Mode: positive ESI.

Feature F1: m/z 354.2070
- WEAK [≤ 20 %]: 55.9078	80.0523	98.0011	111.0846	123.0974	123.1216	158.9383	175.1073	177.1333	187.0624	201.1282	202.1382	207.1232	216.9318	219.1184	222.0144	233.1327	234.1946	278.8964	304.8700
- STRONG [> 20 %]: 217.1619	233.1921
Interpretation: Best ion formula, uncertain: C22H28NO3+. This scan alone may not settle the call. Elutes at 5.2 min.

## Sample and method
Source: Mus musculus
Acquired on: maXis
Health: healthy
Sex: female
Genotype: specific pathogen free
Method: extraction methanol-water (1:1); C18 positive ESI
Extract: methanol-water (1:1)
Study: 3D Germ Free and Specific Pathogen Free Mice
